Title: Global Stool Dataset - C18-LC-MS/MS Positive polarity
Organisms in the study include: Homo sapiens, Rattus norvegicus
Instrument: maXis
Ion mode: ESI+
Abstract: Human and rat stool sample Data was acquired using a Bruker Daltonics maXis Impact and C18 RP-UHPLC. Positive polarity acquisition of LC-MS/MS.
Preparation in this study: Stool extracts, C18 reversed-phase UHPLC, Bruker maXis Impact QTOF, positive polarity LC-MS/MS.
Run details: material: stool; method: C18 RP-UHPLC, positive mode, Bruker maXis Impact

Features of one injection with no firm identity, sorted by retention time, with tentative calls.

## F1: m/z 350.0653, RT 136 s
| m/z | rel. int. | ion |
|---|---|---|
| 101.069 | 3 |  |
| 118.031 | 3 |  |
| 125.992 | 5 | C3N3O3+ |
| 141.041 | 3 |  |
| 171.035 | 6 |  |
| 188.073 | 5 |  |
| 217.039 | 3 |  |
| 235.053 | 4 |  |
| 241.107 | 6 |  |
| 245.087 | 4 |  |
| 253.083 | 11 | C12H9N6O+ (H3NO3S lost) |
| 262.125 | 3 |  |
| 269.072 | 3 |  |
| 269.099 | 4 |  |
| 270.109 | 100 | C12H12N7O+ (SO3 lost) |
| 271.111 | 17 |  |
| 278.108 | 3 |  |
| 280.118 | 3 |  |
Result: Ion C12H12N7O4S+, likely [M+H]+ of C12H11N7O4S; structure open. (p = 0.76).
Possible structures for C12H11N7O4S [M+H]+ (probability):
Hydroxytriamterene sulfate, Nc1nc(N)c2nc(-c3ccc(OS(=O)(=O)O)cc3)c(N)nc2n1 0.45
Nc1nc(N)c2nc(-c3cccc(OS(=O)(=O)O)c3)c(N)nc2n1 (in silico) 0.04
not listed 0.51

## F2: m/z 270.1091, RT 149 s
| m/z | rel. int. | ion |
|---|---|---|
| 107.034 | 2 |  |
| 120.044 | 3 | C7H6NO+ |
| 134.048 | 2 |  |
| 158.043 | 2 |  |
| 159.053 | 5 |  |
| 184.049 | 8 | C10H6N3O+ (C2H6N4 lost) |
| 185.056 | 2 |  |
| 199.060 | 2 |  |
| 201.074 | 2 |  |
| 211.060 | 12 | C11H7N4O+ (CH5N3 lost) |
| 212.067 | 1 |  |
| 226.071 | 4 | C11H8N5O+ (CH4N2 lost) |
| 228.085 | 5 | C11H10N5O+ (CH2N2 lost) |
| 236.054 | 2 |  |
| 243.098 | 2 |  |
| 253.083 | 53 | C12H9N6O+ (NH3 lost) |
| 254.085 | 8 |  |
| 270.109 | 100 | C12H12N7O+ (precursor) |
Result: [M+H]+ of C12H11N7O; best candidate, uncertain: 4-(2,4,7-triaminopteridin-6-yl)phenol, Nc1nc(N)c2nc(-c3ccc(O)cc3)c(N)nc2n1. Likely class: Pteridines and derivatives. (p = 0.53).
Possible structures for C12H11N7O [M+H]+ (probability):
4-(2,4,7-triaminopteridin-6-yl)phenol, Nc1nc(N)c2nc(-c3ccc(O)cc3)c(N)nc2n1 0.53
Nc1nc(N)c2nc(-c3cccc(O)c3)c(N)nc2n1 (in silico) 0.03
not listed 0.44

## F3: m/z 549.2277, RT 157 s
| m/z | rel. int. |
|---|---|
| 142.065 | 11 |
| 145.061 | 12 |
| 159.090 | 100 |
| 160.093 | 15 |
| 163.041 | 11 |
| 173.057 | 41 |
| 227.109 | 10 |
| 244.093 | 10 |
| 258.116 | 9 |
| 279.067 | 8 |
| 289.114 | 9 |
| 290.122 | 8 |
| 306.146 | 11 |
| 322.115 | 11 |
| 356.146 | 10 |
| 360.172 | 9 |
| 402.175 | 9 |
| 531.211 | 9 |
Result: Low-mass fragments fit 142.065 C10H8N+. Formula: undetermined. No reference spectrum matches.

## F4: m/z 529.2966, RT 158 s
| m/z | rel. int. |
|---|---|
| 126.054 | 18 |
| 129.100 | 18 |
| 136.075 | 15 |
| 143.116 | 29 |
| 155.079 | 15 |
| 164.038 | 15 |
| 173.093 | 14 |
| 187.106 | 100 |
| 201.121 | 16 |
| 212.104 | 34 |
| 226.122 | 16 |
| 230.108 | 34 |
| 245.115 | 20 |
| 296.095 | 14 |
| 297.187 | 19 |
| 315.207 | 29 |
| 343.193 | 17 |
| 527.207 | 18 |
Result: Formula: undetermined. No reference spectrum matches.

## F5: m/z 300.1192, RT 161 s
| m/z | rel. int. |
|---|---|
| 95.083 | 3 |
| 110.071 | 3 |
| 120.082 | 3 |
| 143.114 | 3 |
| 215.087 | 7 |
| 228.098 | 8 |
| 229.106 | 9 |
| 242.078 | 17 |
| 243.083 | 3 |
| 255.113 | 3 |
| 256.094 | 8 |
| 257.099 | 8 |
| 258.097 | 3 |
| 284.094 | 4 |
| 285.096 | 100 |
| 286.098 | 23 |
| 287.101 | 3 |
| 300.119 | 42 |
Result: Candidate ion formulas, none certain: C12H18N3O6+ 0.12. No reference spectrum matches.

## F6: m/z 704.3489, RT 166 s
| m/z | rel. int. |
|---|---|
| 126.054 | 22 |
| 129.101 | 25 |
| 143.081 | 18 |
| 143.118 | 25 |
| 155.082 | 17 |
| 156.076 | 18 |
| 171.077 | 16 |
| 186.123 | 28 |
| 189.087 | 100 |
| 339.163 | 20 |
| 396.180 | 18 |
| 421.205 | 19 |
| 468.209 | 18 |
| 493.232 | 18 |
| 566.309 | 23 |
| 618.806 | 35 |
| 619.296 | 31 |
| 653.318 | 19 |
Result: Formula: undetermined. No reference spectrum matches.

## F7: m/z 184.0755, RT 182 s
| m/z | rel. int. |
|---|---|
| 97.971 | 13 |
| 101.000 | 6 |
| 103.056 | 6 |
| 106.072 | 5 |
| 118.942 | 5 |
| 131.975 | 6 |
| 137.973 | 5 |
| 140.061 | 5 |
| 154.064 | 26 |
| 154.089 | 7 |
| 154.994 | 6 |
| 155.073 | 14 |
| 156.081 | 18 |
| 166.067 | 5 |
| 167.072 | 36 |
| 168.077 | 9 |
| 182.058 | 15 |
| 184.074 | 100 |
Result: Ion C12H10NO+, likely [M+H]+ of C12H9NO; structure open.

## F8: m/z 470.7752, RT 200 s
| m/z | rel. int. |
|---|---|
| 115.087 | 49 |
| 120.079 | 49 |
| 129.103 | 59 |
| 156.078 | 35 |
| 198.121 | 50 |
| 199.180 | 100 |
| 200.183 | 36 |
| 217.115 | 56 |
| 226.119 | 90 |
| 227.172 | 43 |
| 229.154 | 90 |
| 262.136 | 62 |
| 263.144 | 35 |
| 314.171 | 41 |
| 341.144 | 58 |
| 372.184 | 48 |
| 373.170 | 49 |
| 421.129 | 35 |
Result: Low-mass fragments fit 129.103 C6H13N2O+, 115.087 C5H11N2O+. Formula: undetermined. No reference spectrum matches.

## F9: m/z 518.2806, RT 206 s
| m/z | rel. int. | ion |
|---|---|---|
| 129.066 | 21 | C5H9N2O2+ |
| 143.117 | 45 | C7H15N2O+ |
| 171.073 | 32 | C5H9N5O2+• |
| 171.112 | 19 | C8H15N2O2+ |
| 199.072 | 25 | C8H11N2O4+ |
| 217.081 | 46 | C8H13N2O5+ |
| 229.155 | 17 | C11H21N2O3+ |
| 240.132 | 27 | C11H18N3O3+ |
| 245.186 | 29 | C12H25N2O3+ |
| 246.107 | 20 | C9H16N3O5+ |
| 256.095 | 26 | C15H14NO3+ |
| 258.146 | 22 |  |
| 274.103 | 97 | C10H16N3O6+ |
| 341.183 | 39 |  |
| 359.192 | 100 | C15H27N4O6+ |
| 360.199 | 33 | C17H30NO7+ |
| 387.186 | 37 | C16H27N4O7+ |
| 518.285 | 31 | C22H40N5O9+ (precursor) |
Result: Tentative composition C22H40N5O9+. (p = 0.52)

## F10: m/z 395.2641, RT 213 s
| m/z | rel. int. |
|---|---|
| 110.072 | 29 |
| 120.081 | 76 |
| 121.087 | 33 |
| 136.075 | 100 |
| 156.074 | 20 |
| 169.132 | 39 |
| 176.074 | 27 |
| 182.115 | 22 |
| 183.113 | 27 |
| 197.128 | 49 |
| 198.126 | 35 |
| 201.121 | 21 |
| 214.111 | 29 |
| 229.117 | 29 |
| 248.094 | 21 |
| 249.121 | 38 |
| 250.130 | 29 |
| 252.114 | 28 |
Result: Low-mass fragments fit 120.081 C8H10N+. Candidate ion formulas, none certain: C20H35N4O4+ 0.10. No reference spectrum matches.

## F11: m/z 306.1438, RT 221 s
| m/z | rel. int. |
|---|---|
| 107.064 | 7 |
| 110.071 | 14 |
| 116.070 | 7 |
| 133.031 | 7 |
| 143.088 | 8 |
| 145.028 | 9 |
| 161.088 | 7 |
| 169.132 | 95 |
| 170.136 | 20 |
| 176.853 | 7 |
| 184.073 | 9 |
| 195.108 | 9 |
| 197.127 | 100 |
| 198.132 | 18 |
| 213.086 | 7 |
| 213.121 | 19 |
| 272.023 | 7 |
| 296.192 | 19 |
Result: Low-mass fragments fit 116.070 C5H10NO2+. Candidate ion formulas, none certain: C15H20N3O4+ 0.33. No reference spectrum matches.

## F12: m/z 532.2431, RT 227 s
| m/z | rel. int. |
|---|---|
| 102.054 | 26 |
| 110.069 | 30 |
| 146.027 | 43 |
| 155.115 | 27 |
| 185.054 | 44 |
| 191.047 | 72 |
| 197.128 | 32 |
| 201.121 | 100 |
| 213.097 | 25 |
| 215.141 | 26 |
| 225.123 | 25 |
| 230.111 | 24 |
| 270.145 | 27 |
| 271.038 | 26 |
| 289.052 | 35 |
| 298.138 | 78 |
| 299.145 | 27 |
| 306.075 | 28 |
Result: Low-mass fragments fit 102.054 C4H8NO2+. Formula: undetermined. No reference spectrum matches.

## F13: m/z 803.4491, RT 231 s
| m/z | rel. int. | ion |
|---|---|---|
| 138.059 | 28 |  |
| 171.112 | 57 | C8H15N2O2+ |
| 183.149 | 31 | C10H19N2O+ |
| 199.106 | 28 | C9H15N2O3+ |
| 274.133 | 37 |  |
| 294.178 | 34 |  |
| 312.190 | 100 |  |
| 369.215 | 39 |  |
| 395.227 | 35 |  |
| 413.237 | 43 |  |
| 456.279 | 29 |  |
| 466.263 | 61 |  |
| 484.276 | 42 |  |
| 567.309 | 53 |  |
| 662.376 | 32 |  |
| 680.398 | 31 |  |
| 698.402 | 51 |  |
| 803.448 | 73 | C35H63N8O13+ (precursor) |
Result: Ion C35H63N8O13+, likely [M+H]+ of C35H62N8O13; structure open. Likely class: Polypeptides. A better scan would help confirm this. (p = 0.89)

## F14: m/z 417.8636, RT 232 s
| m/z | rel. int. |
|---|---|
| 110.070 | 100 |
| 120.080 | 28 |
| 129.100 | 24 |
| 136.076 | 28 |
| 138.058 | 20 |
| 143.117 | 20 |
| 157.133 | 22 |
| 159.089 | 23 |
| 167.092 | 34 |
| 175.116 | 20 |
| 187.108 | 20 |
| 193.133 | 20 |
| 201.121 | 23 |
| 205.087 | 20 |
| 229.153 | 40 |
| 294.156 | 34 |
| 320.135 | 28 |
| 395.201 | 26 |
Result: Low-mass fragments fit 120.080 C8H10N+. Formula: undetermined. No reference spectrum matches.

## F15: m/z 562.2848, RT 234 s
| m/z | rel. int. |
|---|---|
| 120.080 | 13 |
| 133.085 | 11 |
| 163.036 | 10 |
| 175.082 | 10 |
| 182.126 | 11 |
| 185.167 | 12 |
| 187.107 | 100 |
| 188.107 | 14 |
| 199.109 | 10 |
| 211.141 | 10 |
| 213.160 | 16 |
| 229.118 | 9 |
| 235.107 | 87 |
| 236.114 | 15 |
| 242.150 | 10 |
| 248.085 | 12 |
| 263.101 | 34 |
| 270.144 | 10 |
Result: Low-mass fragments fit 120.080 C8H10N+. Formula: undetermined. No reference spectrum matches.
